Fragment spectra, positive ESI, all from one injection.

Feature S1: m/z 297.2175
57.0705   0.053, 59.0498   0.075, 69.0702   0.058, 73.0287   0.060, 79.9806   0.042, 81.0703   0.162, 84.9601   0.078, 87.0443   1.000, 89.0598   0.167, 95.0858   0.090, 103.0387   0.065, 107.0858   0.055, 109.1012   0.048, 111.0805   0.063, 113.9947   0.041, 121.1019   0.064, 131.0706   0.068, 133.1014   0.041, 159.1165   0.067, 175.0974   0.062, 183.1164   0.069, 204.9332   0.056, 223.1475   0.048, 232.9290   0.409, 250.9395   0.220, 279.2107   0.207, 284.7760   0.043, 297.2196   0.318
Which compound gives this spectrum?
Low-mass fragments fit 159.1165 C12H15+, 121.1019 C9H13+, 107.0858 C8H11+, 103.0387 C4H7O3+, 95.0858 C7H11+, 89.0598 C4H9O2+, 87.0443 C4H7O2+, 81.0703 C6H9+, 73.0287 C3H5O2+, 69.0702 C5H9+, 59.0498 C3H7O+, 57.0705 C4H9+. Possible markers: 89.0598 (polyethylene glycol unit). Observed at 10 s.

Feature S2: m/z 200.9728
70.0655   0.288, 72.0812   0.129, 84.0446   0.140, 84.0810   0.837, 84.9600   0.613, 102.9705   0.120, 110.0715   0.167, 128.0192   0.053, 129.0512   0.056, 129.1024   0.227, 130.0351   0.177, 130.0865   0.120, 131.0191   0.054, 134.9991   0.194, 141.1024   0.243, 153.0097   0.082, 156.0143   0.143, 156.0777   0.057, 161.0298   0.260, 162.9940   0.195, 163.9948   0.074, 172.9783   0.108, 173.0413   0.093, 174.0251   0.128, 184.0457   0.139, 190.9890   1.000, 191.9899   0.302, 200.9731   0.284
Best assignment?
Neutral losses: CO to 172.9783. Observed at 15 s.

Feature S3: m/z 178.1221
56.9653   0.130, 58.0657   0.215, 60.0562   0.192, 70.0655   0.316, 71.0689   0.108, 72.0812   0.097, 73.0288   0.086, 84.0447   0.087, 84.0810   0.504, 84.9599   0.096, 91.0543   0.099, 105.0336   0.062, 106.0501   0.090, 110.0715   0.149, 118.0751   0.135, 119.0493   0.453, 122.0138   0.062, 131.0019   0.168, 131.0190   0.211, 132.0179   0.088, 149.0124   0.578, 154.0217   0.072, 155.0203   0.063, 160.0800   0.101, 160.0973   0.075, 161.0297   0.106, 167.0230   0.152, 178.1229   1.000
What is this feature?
Tentative composition C11H16NO+. Observed at 15 s.

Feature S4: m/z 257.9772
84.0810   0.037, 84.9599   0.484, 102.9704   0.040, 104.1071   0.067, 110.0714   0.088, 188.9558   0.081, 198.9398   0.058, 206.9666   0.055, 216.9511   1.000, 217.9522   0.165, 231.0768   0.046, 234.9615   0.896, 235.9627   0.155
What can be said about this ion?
Reads as inorganic or metal-containing ion. Confidence 0.80. Observed at 15 s.

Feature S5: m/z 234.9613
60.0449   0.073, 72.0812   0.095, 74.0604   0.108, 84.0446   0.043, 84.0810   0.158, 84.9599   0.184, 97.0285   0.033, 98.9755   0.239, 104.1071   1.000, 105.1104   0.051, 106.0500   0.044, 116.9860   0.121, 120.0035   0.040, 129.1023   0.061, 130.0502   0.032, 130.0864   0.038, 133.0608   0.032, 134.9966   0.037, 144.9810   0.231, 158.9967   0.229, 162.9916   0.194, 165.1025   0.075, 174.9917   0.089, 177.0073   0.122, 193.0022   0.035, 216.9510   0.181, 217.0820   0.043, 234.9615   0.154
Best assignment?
Neutral losses: H2O to 216.9510. Observed at 16 s.

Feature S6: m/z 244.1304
70.0655   0.499 C4H8N+, 72.0811   0.040, 83.0606   0.074 C4H7N2+, 84.0446   0.154 C4H6NO+, 84.0810   0.266 C5H10N+, 112.0506   1.000 C4H6N3O+, 113.0540   0.045, 116.0707   0.366 C5H10NO2+, 127.0866   0.036, 129.1023   0.051 C6H13N2O+, 130.0864   0.048 C6H12NO2+, 147.0765   0.062 C5H11N2O3+, 181.0970   0.054 C9H13N2O2+, 209.0923   0.056 C10H13N2O3+, 226.1190   0.221 C10H16N3O3+, 227.1028   0.302 C10H15N2O4+, 244.1289   0.058 precursor
Best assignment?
[M+H]+ of C10H17N3O4; probably Pro-Gln, NC(=O)CCC(NC(=O)C1CCCN1)C(=O)O or a near isomer. Confidence 0.84. Observed at 19 s.
Candidates for C10H17N3O4 [M+H]+, with the chance of each: Pro-Gln, NC(=O)CCC(NC(=O)C1CCCN1)C(=O)O, p=0.84; something else, p=0.16

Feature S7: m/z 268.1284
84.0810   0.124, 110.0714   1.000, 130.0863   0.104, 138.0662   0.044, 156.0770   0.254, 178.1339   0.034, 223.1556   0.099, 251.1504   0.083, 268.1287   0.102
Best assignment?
Candidate ion formulas, none certain: C12H18N3O4+, score 0.51. Top candidate: [M+H]+ of C12H17N3O4. Assuming C12H18N3O4+: fragments: 156.0770 C6H10N3O2+, 138.0662 C6H8N3O+, 130.0863 C6H12NO2+, 110.0714 C5H8N3+, 84.0810 C5H10N+. Observed at 20 s.

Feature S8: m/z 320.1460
70.0655   0.471 C4H8N+, 72.0812   0.596 C4H10N+, 74.0604   0.137 C3H8NO+, 84.0810   0.568 C5H10N+, 110.0714   1.000 C5H8N3+, 116.0707   0.317 C5H10NO2+, 122.0602   0.135 C7H8NO+, 124.0759   0.141 C7H10NO+, 128.0708   0.199 C6H10NO2+, 130.0864   0.184 C6H12NO2+, 136.0759   0.129 C8H10NO+, 137.0459   0.267, 140.0707   0.153 C7H10NO2+, 150.0915   0.356 C9H12NO+, 152.0708   0.625 C8H10NO2+, 156.0770   0.146 C6H10N3O2+, 158.0815   0.243 C7H12NO3+, 159.1130   0.597 C7H15N2O2+, 168.0657   0.173 C8H10NO3+, 170.0812   0.284 C8H12NO3+, 173.1287   0.258 C8H17N2O2+, 186.1121   0.267 C9H16NO3+, 187.1079   0.319 C8H15N2O3+, 265.1183   0.307, 267.1340   0.748, 283.1287   0.218, 303.1305   0.218, 320.1441   0.675 precursor
Identity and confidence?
Tentative composition C12H22N3O7+. This ion alone may not settle the call. Confidence 0.80. Observed at 21 s.

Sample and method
Species: Mus musculus
Acquired on: QExactive
Sample metadata: time: 1 week; strain: DBA/2J; material: feces
Title: Mouse Paroxetine administration
Tags: fecal metabolome, paroxetine, mouse
Repository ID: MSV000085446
